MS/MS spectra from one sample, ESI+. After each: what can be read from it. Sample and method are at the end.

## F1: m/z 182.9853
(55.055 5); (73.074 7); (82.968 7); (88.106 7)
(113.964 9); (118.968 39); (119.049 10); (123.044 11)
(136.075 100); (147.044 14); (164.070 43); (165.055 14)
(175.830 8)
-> Reads as inorganic or metal-containing ion. A better scan would help confirm this. Retention time: 2.8 min.

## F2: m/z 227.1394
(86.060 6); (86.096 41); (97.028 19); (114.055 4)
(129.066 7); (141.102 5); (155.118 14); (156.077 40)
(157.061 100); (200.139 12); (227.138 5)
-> Tentatively pentobarbital, CCCC(C)C1(CC)C(=O)NC(=O)NC1=O or a related isomer (C11H18N2O3, [M+H]+). Retention time: 2.6 min.
Peaks: m/z 227.138 C11H19N2O3+ (precursor); m/z 157.061 C6H9N2O3+ (C5H10 lost); m/z 155.118 C8H15N2O+ (C3H4O2 lost); m/z 141.102 C7H13N2O+ (C4H6O2 lost); m/z 129.066 C5H9N2O2+ (C6H10O lost); m/z 114.055 C5H8NO2+; m/z 97.028 C5H5O2+; m/z 86.096 C5H12N+; m/z 86.060 C4H8NO+
Chance of each structure for C11H18N2O3 [M+H]+: pentobarbital, CCCC(C)C1(CC)C(=O)NC(=O)NC1=O 0.43; 5-ethyl-5-pentan-3-yl-1,3-diazinane-2,4,6-trione, CCC(CC)C1(CC)C(=O)NC(=O)NC1=O 0.11; 5-ethyl-1-pentan-2-yl-1,3-diazinane-2,4,6-trione, CCCC(C)N1C(=O)NC(=O)C(CC)C1=O 0.04; 5-ethyl-5-(3-methylbutan-2-yl)-1,3-diazinane-2,4,6-trione, CCC1(C(C)C(C)C)C(=O)NC(=O)NC1=O 0.04; not listed 0.38

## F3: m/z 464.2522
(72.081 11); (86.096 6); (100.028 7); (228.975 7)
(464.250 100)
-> Ion C25H35N3NaO4+, likely [M+Na]+ of C25H35N3O4; structure open. Another ion of the same compound would help confirm this. Retention time: 2.8 min.
Peaks: m/z 464.250 C25H35N3NaO4+ (precursor); m/z 86.096 C5H12N+; m/z 72.081 C4H10N+

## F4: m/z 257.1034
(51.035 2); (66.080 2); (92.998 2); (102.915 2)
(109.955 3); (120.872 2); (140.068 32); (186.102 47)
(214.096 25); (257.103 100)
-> [M+H]+ of C13H12N4O2, probably Lumiflavin, Cc1cc2nc3c(O)nc(=O)nc-3n(C)c2cc1C. Retention time: 2.8 min.
Peaks: m/z 257.103 C13H13N4O2+ (precursor); m/z 214.096 C12H12N3O+ (HNCO lost); m/z 186.102 C11H12N3+ (C2HNO2 lost); m/z 140.068 C5H8N4O+•
Chance of each structure for C13H12N4O2 [M+H]+: Lumiflavin, Cc1cc2nc3c(O)nc(=O)nc-3n(C)c2cc1C 0.81; not listed 0.19

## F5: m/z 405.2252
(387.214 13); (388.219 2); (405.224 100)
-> Ion C21H34NaO6+, likely [M+Na]+ of C21H34O6; structure open. Retention time: 2.9 min.
Peaks: m/z 405.224 C21H34NaO6+ (precursor); m/z 387.214 C21H32NaO5+ (H2O lost)
Chance of each structure for C21H34O6 [M+Na]+: Sarcostin, CC(O)C1(O)CCC2(O)C3(O)CC=C4CC(O)CCC4(C)C3CC(O)C12C 0.16; CC(O)C1(O)CCC2(O)C3CC=C4CC(O)CCC4(C)C3C(O)C2(O)C1C 0.03; not listed 0.81

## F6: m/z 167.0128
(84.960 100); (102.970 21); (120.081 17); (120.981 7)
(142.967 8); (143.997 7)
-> Probably not a sample metabolite as such: calcium adduct ion, CaC5H7N2O2+. Retention time: 3.0 min.

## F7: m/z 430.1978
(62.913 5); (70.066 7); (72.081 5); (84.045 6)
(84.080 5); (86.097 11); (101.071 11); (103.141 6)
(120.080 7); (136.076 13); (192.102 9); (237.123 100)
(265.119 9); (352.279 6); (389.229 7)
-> [M+H]+ of C22H27N3O6; probably Thr-Tyr-Phe, CC(O)C(N)C(=O)NC(Cc1ccc(O)cc1)C(=O)NC(Cc1ccccc1)C(=O)O or a near isomer. Retention time: 2.7 min.
Peaks: m/z 265.119 C13H17N2O4+; m/z 237.123 C12H17N2O3+; m/z 192.102 C11H14NO2+; m/z 136.076 C8H10NO+; m/z 120.080 C8H10N+; m/z 101.071 C4H9N2O+; m/z 86.097 C5H12N+; m/z 84.080 C5H10N+; m/z 84.045 C4H6NO+; m/z 72.081 C4H10N+; m/z 70.066 C4H8N+
Chance of each structure for C22H27N3O6 [M+H]+: Thr-Tyr-Phe, CC(O)C(N)C(=O)NC(Cc1ccc(O)cc1)C(=O)NC(Cc1ccccc1)C(=O)O 0.72; not listed 0.28

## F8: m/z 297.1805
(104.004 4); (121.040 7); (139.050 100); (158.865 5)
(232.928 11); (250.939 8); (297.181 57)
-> Ion C15H25N2O4+, likely [M+H]+ of C15H24N2O4; structure open. A better scan would help confirm this. Retention time: 2.8 min.
Peaks: m/z 297.181 C15H25N2O4+ (precursor); m/z 139.050 C6H7N2O2+; m/z 121.040 C6H5N2O+
Chance of each structure for C15H24N2O4 [M+H]+: CCOC(=O)c1cnn(C)c1COC1CCCC(OC)C1 0.10; not listed 0.90

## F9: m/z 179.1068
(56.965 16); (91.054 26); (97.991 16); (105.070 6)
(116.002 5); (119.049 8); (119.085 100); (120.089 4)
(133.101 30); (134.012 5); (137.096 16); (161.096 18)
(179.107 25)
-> Ion C11H15O2+, likely [M+H]+ of C11H14O2; structure open. Retention time: 2.7 min.
Peaks: m/z 179.107 C11H15O2+ (precursor); m/z 161.096 C11H13O+ (H2O lost); m/z 137.096 C9H13O+ (C2H2O lost); m/z 133.101 C10H13+ (CH2O2 lost); m/z 119.085 C9H11+ (C2H4O2 lost); m/z 119.049 C8H7O+ (C3H8O lost); m/z 105.070 C8H9+ (C3H6O2 lost); m/z 91.054 C7H7+ (C4H8O2 lost)

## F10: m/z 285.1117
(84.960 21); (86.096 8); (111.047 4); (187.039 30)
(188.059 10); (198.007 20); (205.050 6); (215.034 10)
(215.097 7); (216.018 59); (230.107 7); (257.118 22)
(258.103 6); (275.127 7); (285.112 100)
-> Probably not a sample metabolite as such: calcium adduct ion, CaC11H21N2O4+. Retention time: 2.8 min.

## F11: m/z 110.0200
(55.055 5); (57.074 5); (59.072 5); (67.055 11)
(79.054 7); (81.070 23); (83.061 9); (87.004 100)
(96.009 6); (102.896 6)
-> Probably not a sample metabolite as such: magnesium adduct ion, MgC2H4N3O+. A better scan would help confirm this. Retention time: 2.4 min.

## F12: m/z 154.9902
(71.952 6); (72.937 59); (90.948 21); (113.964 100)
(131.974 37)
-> Reads as inorganic or metal-containing ion. Retention time: 2.9 min.

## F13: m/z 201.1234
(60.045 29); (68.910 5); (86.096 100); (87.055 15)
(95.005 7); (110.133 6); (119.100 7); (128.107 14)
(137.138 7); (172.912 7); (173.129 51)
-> Ion C9H17N2O3+, likely [M+H]+ of C9H16N2O3; structure open. Class: Carboxylic acids and derivatives. Retention time: 2.7 min.
Peaks: m/z 173.129 C8H17N2O2+ (CO lost); m/z 128.107 C7H14NO+ (C2H3NO2 lost); m/z 87.055 C3H7N2O+; m/z 86.096 C5H12N+; m/z 60.045 C2H6NO+
Chance of each structure for C9H16N2O3 [M+H]+: Cyclo-(Ile-Ser), CCC(C)C1NC(=O)C(CO)NC1=O 0.21; CC(C)CC1N=C(O)C(CO)N=C1O 0.19; not listed 0.60

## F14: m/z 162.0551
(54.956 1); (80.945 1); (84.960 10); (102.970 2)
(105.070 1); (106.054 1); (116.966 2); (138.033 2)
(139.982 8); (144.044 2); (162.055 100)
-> Probably not a sample metabolite as such: magnesium adduct ion, MgC3H12N3OS+. Retention time: 2.5 min.

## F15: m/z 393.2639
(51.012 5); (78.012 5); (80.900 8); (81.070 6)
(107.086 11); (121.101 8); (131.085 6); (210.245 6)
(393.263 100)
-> Best ion formula, uncertain: C23H37O5+. Retention time: 3.1 min.
Peaks: m/z 393.263 C23H37O5+ (precursor); m/z 131.085 C10H11+; m/z 121.101 C9H13+; m/z 107.086 C8H11+; m/z 81.070 C6H9+
Chance of each structure for C23H36O5 [M+H]+: COC(=O)C(=CC(CC(C)C1C=CC(C)(O)CC1)OC(C)=O)CCC=C(C)C 0.11; COCOC1C=C(C(=O)OC)C(C)(CCC(C)=CCCC(C)=CC=O)C(C)C1 0.04; O=C1CC(C2(CCCCC(O)CCCCC3(C4COC(=O)C4)CC3)CC2)CO1 0.04; not listed 0.81

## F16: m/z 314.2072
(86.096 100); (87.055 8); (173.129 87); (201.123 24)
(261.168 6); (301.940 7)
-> Best ion formula, uncertain: C15H28N3O4+. Retention time: 2.6 min.
Peaks: m/z 201.123 C9H17N2O3+; m/z 173.129 C8H17N2O2+; m/z 87.055 C3H7N2O+; m/z 86.096 C5H12N+

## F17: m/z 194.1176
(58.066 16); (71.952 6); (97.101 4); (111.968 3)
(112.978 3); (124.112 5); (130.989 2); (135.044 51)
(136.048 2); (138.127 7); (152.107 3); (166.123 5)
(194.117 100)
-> Ion C11H16NO2+, likely [M]+ of C11H16NO2; structure open. Retention time: 3.0 min.
Peaks: m/z 194.117 C11H16NO2+ (precursor); m/z 166.123 C10H16NO+ (CO lost); m/z 152.107 C9H14NO+ (C2H2O lost); m/z 138.127 C9H16N+ (C2O2 lost); m/z 135.044 C8H7O2+ (C3H9N lost); m/z 124.112 C8H14N+ (C3H2O2 lost); m/z 97.101 C7H13+ (C4H3NO2 lost); m/z 58.066 C3H8N+
Chance of each structure for C11H16NO2 [M]+: (4-carboxyphenyl)methyl-trimethylazanium, C[N+](C)(C)Cc1ccc(C(=O)O)cc1 0.48; (3-carboxyphenyl)methyl-trimethylazanium, C[N+](C)(C)Cc1cccc(C(=O)O)c1 0.03; not listed 0.49

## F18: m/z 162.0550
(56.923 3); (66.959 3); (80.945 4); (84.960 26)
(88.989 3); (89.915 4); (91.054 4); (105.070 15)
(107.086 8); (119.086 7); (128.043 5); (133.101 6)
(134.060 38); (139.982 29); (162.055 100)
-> The ion is C9H8NO2+. A better scan would help confirm this. Retention time: 2.9 min.

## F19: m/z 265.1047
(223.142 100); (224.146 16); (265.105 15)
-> Best ion formula, uncertain: C12H18NaO5+. Another ion of the same compound would help confirm this. Some main peaks are unassigned, so the spectrum may be mixed. Retention time: 2.8 min.

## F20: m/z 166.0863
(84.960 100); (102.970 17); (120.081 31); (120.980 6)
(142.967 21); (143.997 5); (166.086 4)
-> The ion is C9H12NO2+. Some main peaks are unassigned, so the spectrum may be mixed. Retention time: 3.1 min.

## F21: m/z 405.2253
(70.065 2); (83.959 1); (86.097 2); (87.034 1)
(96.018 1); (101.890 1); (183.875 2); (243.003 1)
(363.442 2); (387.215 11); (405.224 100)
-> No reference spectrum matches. No formula scored well. Neutral losses: H2O to 387.215. Low-mass fragments fit 86.097 C5H12N+, 70.065 C4H8N+. Retention time: 2.6 min.

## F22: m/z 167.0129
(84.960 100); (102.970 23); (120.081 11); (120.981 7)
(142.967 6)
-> Probably not a sample metabolite as such: calcium adduct ion, CaC5H7N2O2+. Retention time: 2.6 min.

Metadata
Source: Rattus
MS platform: Q Exactive
Preparation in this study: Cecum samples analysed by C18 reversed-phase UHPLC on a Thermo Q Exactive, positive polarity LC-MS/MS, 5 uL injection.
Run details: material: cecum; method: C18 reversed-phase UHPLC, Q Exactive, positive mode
Study: SEED - Rat Cecum
